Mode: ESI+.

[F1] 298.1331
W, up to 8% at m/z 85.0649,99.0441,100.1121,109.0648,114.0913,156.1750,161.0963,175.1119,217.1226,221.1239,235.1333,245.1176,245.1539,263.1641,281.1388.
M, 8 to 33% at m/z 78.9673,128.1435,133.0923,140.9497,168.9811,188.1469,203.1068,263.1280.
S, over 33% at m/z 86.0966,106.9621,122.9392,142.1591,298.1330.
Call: Small ions: 156.1750 C10H22N+, 142.1591 C9H20N+, 128.1435 C8H18N+, 100.1121 C6H14N+, 86.0966 C5H12N+, 85.0649 C5H9O+. Observed at 5.6 min.

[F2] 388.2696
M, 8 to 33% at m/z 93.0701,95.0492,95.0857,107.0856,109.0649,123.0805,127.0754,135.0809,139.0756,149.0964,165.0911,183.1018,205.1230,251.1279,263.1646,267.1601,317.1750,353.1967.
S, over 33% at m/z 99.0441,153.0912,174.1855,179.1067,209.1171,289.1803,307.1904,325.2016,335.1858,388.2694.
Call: Tentative composition C20H38NO6+. Estimated probability 0.72. Observed at 5.4 min.
Fragment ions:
m/z 93.0701 C7H9+
m/z 95.0492 C6H7O+
m/z 95.0857 C7H11+
m/z 99.0441 C5H7O2+
m/z 107.0856 C8H11+
m/z 109.0649 C7H9O+
m/z 123.0805 C8H11O+
m/z 127.0754 C7H11O2+
m/z 135.0809 C9H11O+
m/z 139.0756 C8H11O2+
m/z 149.0964 C10H13O+
m/z 153.0912 C9H13O2+
m/z 165.0911 C10H13O2+
m/z 174.1855 C10H24NO+
m/z 179.1067 C11H15O2+
m/z 183.1018 C10H15O3+
m/z 205.1230 C13H17O2+ (C7H21NO4 lost)
m/z 209.1171 C12H17O3+ (C8H21NO3 lost)
m/z 289.1803 C18H25O3+ (C2H13NO3 lost)
m/z 307.1904 C18H27O4+ (C2H11NO2 lost)
m/z 325.2016 C18H29O5+ (C2H9NO lost)
m/z 388.2694 C20H38NO6+ precursor

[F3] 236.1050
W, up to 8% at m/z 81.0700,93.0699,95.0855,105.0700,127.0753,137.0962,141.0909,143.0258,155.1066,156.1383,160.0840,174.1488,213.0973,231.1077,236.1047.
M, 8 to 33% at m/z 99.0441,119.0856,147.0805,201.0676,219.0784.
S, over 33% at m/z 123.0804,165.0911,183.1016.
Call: The ion is C10H19ClNO3+. Estimated probability 0.97. Observed at 5.9 min.
Fragment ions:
m/z 95.0855 C7H11+ (C3H8ClNO3 lost)
m/z 99.0441 C5H7O2+ (C5H12ClNO lost)
m/z 119.0856 C9H11+ (CH8ClNO3 lost)
m/z 123.0804 C8H11O+ (C2H8ClNO2 lost)
m/z 137.0962 C9H13O+ (CH6ClNO2 lost)
m/z 143.0258 C7H8ClO+ (C3H11NO2 lost)
m/z 155.1066 C9H15O2+ (CH4ClNO lost)
m/z 201.0676 C10H14ClO2+ (H2O + NH3 lost)
m/z 219.0784 C10H16ClO3+ (NH3 lost)
m/z 236.1047 C10H19ClNO3+ precursor

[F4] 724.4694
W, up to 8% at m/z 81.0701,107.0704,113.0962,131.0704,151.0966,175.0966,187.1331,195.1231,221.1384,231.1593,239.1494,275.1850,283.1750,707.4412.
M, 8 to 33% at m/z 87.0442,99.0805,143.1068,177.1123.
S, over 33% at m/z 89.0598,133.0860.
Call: Tentative composition C32H70NO16+. Estimated probability 0.59. Observed at 5.8 min.
Fragment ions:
m/z 81.0701 C6H9+
m/z 87.0442 C4H7O2+
m/z 89.0598 C4H9O2+
m/z 99.0805 C6H11O+
m/z 113.0962 C7H13O+
m/z 131.0704 C6H11O3+
m/z 133.0860 C6H13O3+
m/z 143.1068 C8H15O2+
m/z 177.1123 C8H17O4+
m/z 187.1331 C10H19O3+
m/z 231.1593 C12H23O4+
Chance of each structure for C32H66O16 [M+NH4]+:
OCCOCCOCCOCCOCCOCCOCCOCCCCOCCOCCOCCOCCOCCOCCOCCO (in silico) (0.11)
CCOCCOCCOCCOCCOCCOCCOCCOCCOCCOCCOCCOCCOCCOCCOCCO (0.04)
something else (0.85)

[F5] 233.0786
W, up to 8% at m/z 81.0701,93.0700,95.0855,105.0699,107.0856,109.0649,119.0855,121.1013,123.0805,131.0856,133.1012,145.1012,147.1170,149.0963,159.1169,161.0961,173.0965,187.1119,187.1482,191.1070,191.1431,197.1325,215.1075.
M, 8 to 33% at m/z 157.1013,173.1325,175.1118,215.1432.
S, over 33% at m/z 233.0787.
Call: Tentative composition C11H14NaO4+. Observed at 5.9 min.

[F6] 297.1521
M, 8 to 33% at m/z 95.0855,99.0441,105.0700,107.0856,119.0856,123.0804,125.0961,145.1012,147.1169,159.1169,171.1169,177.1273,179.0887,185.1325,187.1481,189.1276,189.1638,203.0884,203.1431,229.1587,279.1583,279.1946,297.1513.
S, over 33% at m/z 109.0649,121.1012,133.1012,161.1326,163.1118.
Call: Tentative formulas, best first: C16H25O3S+ 0.85. Assuming C16H25O3S+: main product ions: 229.1587 C16H21O+, 203.1431 C14H19O+, 203.0884 C13H15S+, 189.1638 C14H21+, 189.1276 C13H17O+, 187.1481 C14H19+, 185.1325 C14H17+, 179.0887 C11H15S+, 177.1273 C12H17O+, 171.1169 C13H15+, 163.1118 C11H15O+, 161.1326 C12H17+, 159.1169 C12H15+, 147.1169 C11H15+, 145.1012 C11H13+, 133.1012 C10H13+, 125.0961 C8H13O+, 123.0804 C8H11O+, 121.1012 C9H13+, 119.0856 C9H11+, 109.0649 C7H9O+, 107.0856 C8H11+, 105.0700 C8H9+, 99.0441 C5H7O2+, 95.0855 C7H11+. Observed at 5.9 min.

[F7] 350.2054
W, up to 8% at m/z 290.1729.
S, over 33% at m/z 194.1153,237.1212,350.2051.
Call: Tentative composition C16H29N3NaO4+. Estimated probability 0.69. Observed at 5.7 min.
Fragment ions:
m/z 194.1153 C9H17NNaO2+ (C7H12N2O2 lost)
m/z 237.1212 C10H18N2NaO3+ (C6H11NO lost)
m/z 290.1729 C15H25NNaO3+ (CH4N2O lost)
m/z 350.2051 C16H29N3NaO4+ precursor
Chance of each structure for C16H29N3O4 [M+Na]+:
CC1NC(=O)NC1CCCCCC(=O)NCCCCCC(=O)O (0.15)
CCC(C)C(NC(=O)CCCCCC1NC(=O)NC1C)C(=O)O (in silico) (0.04)
something else (0.81)

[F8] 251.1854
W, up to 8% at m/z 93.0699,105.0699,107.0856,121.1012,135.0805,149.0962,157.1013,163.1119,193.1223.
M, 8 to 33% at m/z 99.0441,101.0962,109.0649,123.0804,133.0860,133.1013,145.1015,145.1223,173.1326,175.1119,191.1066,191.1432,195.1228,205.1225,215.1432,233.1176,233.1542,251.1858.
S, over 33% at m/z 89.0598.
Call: Tentatively Tetraethyleneglycol monobutyl ether, CCCCOCCOCCOCCOCCO or a related isomer (C12H26O5, [M+H]+). Estimated probability 0.55. Observed at 5.7 min.
Fragment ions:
m/z 89.0598 C4H9O2+ (C8H18O3 lost)
m/z 93.0699 C7H9+ (C5H18O5 lost)
m/z 99.0441 C5H7O2+ (C7H20O3 lost)
m/z 101.0962 C6H13O+ (C6H14O4 lost)
m/z 105.0699 C8H9+ (C4H18O5 lost)
m/z 107.0856 C8H11+ (C4H16O5 lost)
m/z 109.0649 C7H9O+ (C5H18O4 lost)
m/z 121.1012 C9H13+ (C3H14O5 lost)
m/z 123.0804 C8H11O+ (C4H16O4 lost)
m/z 133.0860 C6H13O3+ (C6H14O2 lost)
m/z 133.1013 C10H13+ (C2H14O5 lost)
m/z 135.0805 C9H11O+ (C3H16O4 lost)
m/z 145.1223 C8H17O2+ (C4H10O3 lost)
m/z 149.0962 C10H13O+ (C2H14O4 lost)
m/z 163.1119 C11H15O+ (CH12O4 lost)
m/z 195.1228 C8H19O5+ (C4H8 lost)
m/z 251.1858 C12H27O5+ precursor
Chance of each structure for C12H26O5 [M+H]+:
Tetraethyleneglycol monobutyl ether, CCCCOCCOCCOCCOCCO (0.35)
something else (0.65)

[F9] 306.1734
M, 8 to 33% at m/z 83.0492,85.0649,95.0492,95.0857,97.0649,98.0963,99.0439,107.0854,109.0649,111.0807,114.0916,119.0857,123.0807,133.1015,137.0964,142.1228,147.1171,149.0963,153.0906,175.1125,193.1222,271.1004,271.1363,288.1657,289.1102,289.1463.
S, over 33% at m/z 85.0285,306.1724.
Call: Tentative composition C14H28NO4S+. Estimated probability 0.63. Observed at 5.6 min.
Fragment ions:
m/z 83.0492 C5H7O+
m/z 85.0285 C4H5O2+
m/z 85.0649 C5H9O+
m/z 95.0492 C6H7O+
m/z 95.0857 C7H11+
m/z 97.0649 C6H9O+
m/z 98.0963 C6H12N+
m/z 99.0439 C5H7O2+
m/z 107.0854 C8H11+ (C6H17NO4S lost)
m/z 109.0649 C7H9O+ (C7H19NO3S lost)
m/z 111.0807 C7H11O+ (C7H17NO3S lost)
m/z 114.0916 C6H12NO+ (C8H16O3S lost)
m/z 119.0857 C9H11+ (C5H17NO4S lost)
m/z 123.0807 C8H11O+ (C6H17NO3S lost)
m/z 133.1015 C10H13+ (C4H15NO4S lost)
m/z 137.0964 C9H13O+ (C5H15NO3S lost)
m/z 142.1228 C8H16NO+ (C6H12O3S lost)
m/z 147.1171 C11H15+ (C3H13NO4S lost)
m/z 149.0963 C10H13O+ (C4H15NO3S lost)
m/z 153.0906 C9H13O2+ (C5H15NO2S lost)
m/z 175.1125 C12H15O+ (C2H13NO3S lost)
m/z 193.1222 C12H17O2+ (C2H11NO2S lost)
m/z 271.1363 C14H23O3S+ (H2O + NH3 lost)
m/z 289.1463 C14H25O4S+ (NH3 lost)
m/z 306.1724 C14H28NO4S+ precursor

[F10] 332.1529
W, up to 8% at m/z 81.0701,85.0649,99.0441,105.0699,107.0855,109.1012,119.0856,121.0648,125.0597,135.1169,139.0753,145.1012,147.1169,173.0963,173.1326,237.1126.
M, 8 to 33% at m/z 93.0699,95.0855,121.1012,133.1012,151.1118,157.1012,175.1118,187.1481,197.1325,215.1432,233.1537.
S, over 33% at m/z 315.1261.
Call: Ion C15H26NO5S+, likely [M+NH4]+ of C15H22O5S; structure open. Estimated probability 0.86. Observed at 5.9 min.
Fragment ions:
m/z 81.0701 C6H9+
m/z 85.0649 C5H9O+
m/z 93.0699 C7H9+
m/z 95.0855 C7H11+
m/z 99.0441 C5H7O2+
m/z 105.0699 C8H9+
m/z 107.0855 C8H11+
m/z 109.1012 C8H13+
m/z 119.0856 C9H11+
m/z 121.0648 C8H9O+
m/z 121.1012 C9H13+
m/z 125.0597 C7H9O2+
m/z 133.1012 C10H13+ (C5H13NO5S lost)
m/z 135.1169 C10H15+ (C5H11NO5S lost)
m/z 139.0753 C8H11O2+ (C7H15NO3S lost)
m/z 145.1012 C11H13+ (C4H13NO5S lost)
m/z 147.1169 C11H15+ (C4H11NO5S lost)
m/z 151.1118 C10H15O+ (C5H11NO4S lost)
m/z 157.1012 C12H13+ (C3H13NO5S lost)
m/z 173.0963 C12H13O+ (C3H13NO4S lost)
m/z 173.1326 C13H17+ (C2H9NO5S lost)
m/z 175.1118 C12H15O+ (C3H11NO4S lost)
m/z 187.1481 C14H19+ (CH7NO5S lost)
m/z 233.1537 C15H21O2+ (H5NO3S lost)
m/z 237.1126 C13H17O4+ (C2H9NOS lost)
m/z 315.1261 C15H23O5S+ (NH3 lost)

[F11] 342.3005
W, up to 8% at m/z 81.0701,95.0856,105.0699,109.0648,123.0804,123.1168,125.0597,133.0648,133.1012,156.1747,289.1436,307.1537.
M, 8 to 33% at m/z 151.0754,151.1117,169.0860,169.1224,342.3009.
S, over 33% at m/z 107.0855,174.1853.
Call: Tentative formulas, best first: C20H40NO3+ 0.89. The first would be C20H39NO3 as [M+H]+. Assuming C20H40NO3+: assigned ions: 174.1853 C10H24NO+, 169.1224 C10H17O2+, 169.0860 C9H13O3+, 151.1117 C10H15O+, 151.0754 C9H11O2+, 125.0597 C7H9O2+, 123.1168 C9H15+, 123.0804 C8H11O+, 107.0855 C8H11+. Observed at 5.9 min.

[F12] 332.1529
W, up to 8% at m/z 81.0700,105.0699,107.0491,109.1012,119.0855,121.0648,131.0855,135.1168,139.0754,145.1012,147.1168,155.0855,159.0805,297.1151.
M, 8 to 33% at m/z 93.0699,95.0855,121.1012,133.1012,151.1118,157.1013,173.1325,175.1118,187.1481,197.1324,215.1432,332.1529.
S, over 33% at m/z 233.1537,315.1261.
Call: Ion C15H26NO5S+, likely [M+NH4]+ of C15H22O5S; structure open. Estimated probability 0.86. Observed at 5.5 min.
Fragment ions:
m/z 81.0700 C6H9+
m/z 93.0699 C7H9+
m/z 95.0855 C7H11+
m/z 105.0699 C8H9+
m/z 107.0491 C7H7O+
m/z 109.1012 C8H13+
m/z 119.0855 C9H11+
m/z 121.0648 C8H9O+
m/z 121.1012 C9H13+
m/z 131.0855 C10H11+
m/z 133.1012 C10H13+ (C5H13NO5S lost)
m/z 135.1168 C10H15+ (C5H11NO5S lost)
m/z 139.0754 C8H11O2+ (C7H15NO3S lost)
m/z 145.1012 C11H13+ (C4H13NO5S lost)
m/z 147.1168 C11H15+ (C4H11NO5S lost)
m/z 151.1118 C10H15O+ (C5H11NO4S lost)
m/z 155.0855 C12H11+ (C3H15NO5S lost)
m/z 157.1013 C12H13+ (C3H13NO5S lost)
m/z 159.0805 C11H11O+ (C4H15NO4S lost)
m/z 173.1325 C13H17+ (C2H9NO5S lost)
m/z 175.1118 C12H15O+ (C3H11NO4S lost)
m/z 187.1481 C14H19+ (CH7NO5S lost)
m/z 233.1537 C15H21O2+ (H5NO3S lost)
m/z 297.1151 C15H21O4S+ (H2O + NH3 lost)
m/z 315.1261 C15H23O5S+ (NH3 lost)
m/z 332.1529 C15H26NO5S+ precursor

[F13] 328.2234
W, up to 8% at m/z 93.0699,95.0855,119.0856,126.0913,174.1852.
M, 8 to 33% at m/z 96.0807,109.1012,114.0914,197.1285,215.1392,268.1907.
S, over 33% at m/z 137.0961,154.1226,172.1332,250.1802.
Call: Tentative composition C16H30N3O4+. Estimated probability 0.83. Observed at 5.7 min.
Fragment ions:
m/z 96.0807 C6H10N+
m/z 109.1012 C8H13+
m/z 114.0914 C6H12NO+
m/z 119.0856 C9H11+
m/z 137.0961 C9H13O+ (C7H17N3O3 lost)
m/z 154.1226 C9H16NO+ (C7H14N2O3 lost)
m/z 172.1332 C9H18NO2+ (C7H12N2O2 lost)
m/z 197.1285 C10H17N2O2+ (C6H13NO2 lost)
m/z 215.1392 C10H19N2O3+ (C6H11NO lost)
m/z 250.1802 C15H24NO2+ (CH6N2O2 lost)
m/z 268.1907 C15H26NO3+ (CH4N2O lost)

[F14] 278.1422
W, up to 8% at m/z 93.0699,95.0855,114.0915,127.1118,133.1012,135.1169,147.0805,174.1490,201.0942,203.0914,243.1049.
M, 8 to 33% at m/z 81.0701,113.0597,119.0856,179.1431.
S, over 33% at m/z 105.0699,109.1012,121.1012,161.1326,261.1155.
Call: Ion C12H24NO4S+, likely [M+NH4]+ of C12H20O4S; structure open. Estimated probability 0.87. Observed at 5.6 min.
Fragment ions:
m/z 81.0701 C6H9+ (C6H15NO4S lost)
m/z 93.0699 C7H9+ (C5H15NO4S lost)
m/z 105.0699 C8H9+ (C4H15NO4S lost)
m/z 109.1012 C8H13+ (C4H11NO4S lost)
m/z 113.0597 C6H9O2+ (C6H15NO2S lost)
m/z 119.0856 C9H11+ (C3H13NO4S lost)
m/z 121.1012 C9H13+ (C3H11NO4S lost)
m/z 127.1118 C8H15O+ (C4H9NO3S lost)
m/z 179.1431 C12H19O+ (H5NO3S lost)
m/z 243.1049 C12H19O3S+ (H2O + NH3 lost)
m/z 261.1155 C12H21O4S+ (NH3 lost)

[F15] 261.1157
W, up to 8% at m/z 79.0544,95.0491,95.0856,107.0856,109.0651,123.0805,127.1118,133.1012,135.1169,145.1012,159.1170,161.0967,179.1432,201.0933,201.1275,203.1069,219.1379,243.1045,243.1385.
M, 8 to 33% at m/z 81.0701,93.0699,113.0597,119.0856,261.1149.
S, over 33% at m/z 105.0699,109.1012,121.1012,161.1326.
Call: Ion C12H21O4S+, likely [M+H]+ of C12H20O4S; structure open. Estimated probability 0.72. Observed at 5.5 min.
Fragment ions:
m/z 79.0544 C6H7+ (C6H14O4S lost)
m/z 81.0701 C6H9+ (C6H12O4S lost)
m/z 93.0699 C7H9+ (C5H12O4S lost)
m/z 95.0856 C7H11+ (C5H10O4S lost)
m/z 105.0699 C8H9+ (C4H12O4S lost)
m/z 107.0856 C8H11+ (C4H10O4S lost)
m/z 109.1012 C8H13+ (C4H8O4S lost)
m/z 113.0597 C6H9O2+ (C6H12O2S lost)
m/z 119.0856 C9H11+ (C3H10O4S lost)
m/z 121.1012 C9H13+ (C3H8O4S lost)
m/z 127.1118 C8H15O+ (C4H6O3S lost)
m/z 133.1012 C10H13+ (C2H8O4S lost)
m/z 135.1169 C10H15+ (C2H6O4S lost)
m/z 161.1326 C12H17+ (H4O4S lost)
m/z 179.1432 C12H19O+ (H2O3S lost)
m/z 261.1149 C12H21O4S+ precursor

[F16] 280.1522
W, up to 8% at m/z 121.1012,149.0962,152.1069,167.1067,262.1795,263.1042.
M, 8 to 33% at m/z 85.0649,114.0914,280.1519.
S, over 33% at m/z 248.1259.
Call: Tentative composition C13H23NNaO4+. Another ion of the same compound would help confirm this. Estimated probability 0.89. Observed at 5.7 min.
Fragment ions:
m/z 85.0649 C5H9O+ (C8H14NNaO3 lost)
m/z 114.0914 C6H12NO+ (C7H11NaO3 lost)
m/z 121.1012 C9H13+ (C4H10NNaO4 lost)
m/z 149.0962 C10H13O+ (C3H10NNaO3 lost)
m/z 248.1259 C12H19NNaO3+ (CH4O lost)
m/z 280.1519 C13H23NNaO4+ precursor

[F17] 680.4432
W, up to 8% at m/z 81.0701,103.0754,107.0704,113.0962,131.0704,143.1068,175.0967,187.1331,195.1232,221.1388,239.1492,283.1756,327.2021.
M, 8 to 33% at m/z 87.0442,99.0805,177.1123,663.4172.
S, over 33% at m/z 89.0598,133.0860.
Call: Tentatively OCCOCCOCCOCCOCCOCCOCCCCOCCOCCOCCOCCOCCOCCOCCO or a related isomer (C30H62O15, [M+NH4]+). Class: Organooxygen compounds. Estimated probability 0.52. Observed at 5.7 min.
Fragment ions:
m/z 81.0701 C6H9+
m/z 87.0442 C4H7O2+
m/z 89.0598 C4H9O2+
m/z 99.0805 C6H11O+
m/z 113.0962 C7H13O+
m/z 131.0704 C6H11O3+
m/z 133.0860 C6H13O3+
m/z 143.1068 C8H15O2+
m/z 177.1123 C8H17O4+
m/z 283.1756 C12H27O7+
m/z 663.4172 C30H63O15+ (NH3 lost)
Chance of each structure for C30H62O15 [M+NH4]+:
CCOCCOCCOCCOCCOCCOCCOCCOCCOCCOCCOCCOCCOCCOCCO (0.30)
OCCOCCOCCOCCOCCOCCOCCCCOCCOCCOCCOCCOCCOCCOCCO (0.17)
something else (0.53)

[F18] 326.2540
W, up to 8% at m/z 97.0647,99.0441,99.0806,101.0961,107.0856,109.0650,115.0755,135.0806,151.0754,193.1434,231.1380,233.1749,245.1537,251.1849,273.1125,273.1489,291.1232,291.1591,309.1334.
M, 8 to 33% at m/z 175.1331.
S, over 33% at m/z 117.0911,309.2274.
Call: Tentatively PPG (5), CC(O)COC(C)COC(C)COC(C)COC(C)CO or a related isomer (C15H32O6, [M+NH4]+). Estimated probability 0.55. Observed at 5.6 min.
Fragment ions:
m/z 99.0806 C6H11O+
m/z 115.0755 C6H11O2+
m/z 117.0911 C6H13O2+
m/z 175.1331 C9H19O3+ (C6H17NO3 lost)
m/z 193.1434 C9H21O4+ (C6H15NO2 lost)
m/z 233.1749 C12H25O4+ (C3H11NO2 lost)
m/z 309.2274 C15H33O6+ (NH3 lost)
Chance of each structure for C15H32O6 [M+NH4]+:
PPG (5), CC(O)COC(C)COC(C)COC(C)COC(C)CO (0.32)
OCCCOCCCOCCCOCCCOCCCO (0.22)
CC(O)COCC(C)OCC(C)OCC(C)OCC(C)O (in silico) (0.06)
CC(O)COC(C)COCC(C)OCC(C)OCC(C)O (0.04)
CC(O)COCC(C)OC(C)COCC(C)OC(C)CO (0.03)
something else (0.33)

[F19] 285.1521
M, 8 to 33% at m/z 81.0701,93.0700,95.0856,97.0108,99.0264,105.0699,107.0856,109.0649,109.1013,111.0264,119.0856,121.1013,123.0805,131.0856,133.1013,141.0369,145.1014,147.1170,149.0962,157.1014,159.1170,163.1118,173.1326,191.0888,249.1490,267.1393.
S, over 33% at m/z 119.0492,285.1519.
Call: The ion is C15H25O3S+. A better scan would help confirm this. Estimated probability 0.96. Observed at 5.5 min.
Fragment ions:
m/z 81.0701 C6H9+
m/z 93.0700 C7H9+ (C8H16O3S lost)
m/z 95.0856 C7H11+ (C8H14O3S lost)
m/z 97.0108 C5H5S+ (C10H20O3 lost)
m/z 99.0264 C5H7S+ (C10H18O3 lost)
m/z 105.0699 C8H9+ (C7H16O3S lost)
m/z 107.0856 C8H11+ (C7H14O3S lost)
m/z 109.0649 C7H9O+ (C8H16O2S lost)
m/z 109.1013 C8H13+ (C7H12O3S lost)
m/z 111.0264 C6H7S+ (C9H18O3 lost)
m/z 119.0492 C8H7O+ (C7H18O2S lost)
m/z 119.0856 C9H11+ (C6H14O3S lost)
m/z 121.1013 C9H13+ (C6H12O3S lost)
m/z 123.0805 C8H11O+ (C7H14O2S lost)
m/z 131.0856 C10H11+ (C5H14O3S lost)
m/z 133.1013 C10H13+ (C5H12O3S lost)
m/z 141.0369 C7H9OS+ (C8H16O2 lost)
m/z 145.1014 C11H13+ (C4H12O3S lost)
m/z 147.1170 C11H15+ (C4H10O3S lost)
m/z 149.0962 C10H13O+ (C5H12O2S lost)
m/z 157.1014 C12H13+ (C3H12O3S lost)
m/z 159.1170 C12H15+ (C3H10O3S lost)
m/z 163.1118 C11H15O+ (C4H10O2S lost)
m/z 173.1326 C13H17+ (C2H8O3S lost)
m/z 191.0888 C12H15S+ (C3H10O3 lost)
m/z 249.1490 C15H21O3+ (H4S lost)
m/z 285.1519 C15H25O3S+ precursor

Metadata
Source given for the study: environmental samples
Mass spectrometer: Q Exactive
Preparation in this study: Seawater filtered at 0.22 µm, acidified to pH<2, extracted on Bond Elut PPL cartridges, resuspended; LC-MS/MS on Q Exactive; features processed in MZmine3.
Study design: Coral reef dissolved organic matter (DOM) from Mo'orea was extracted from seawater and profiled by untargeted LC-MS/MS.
Setting: coral reef, Mo'orea
Material: seawater DOM (PPL extract)
Method: Q Exactive LC-MS/MS, PPL extract
Project: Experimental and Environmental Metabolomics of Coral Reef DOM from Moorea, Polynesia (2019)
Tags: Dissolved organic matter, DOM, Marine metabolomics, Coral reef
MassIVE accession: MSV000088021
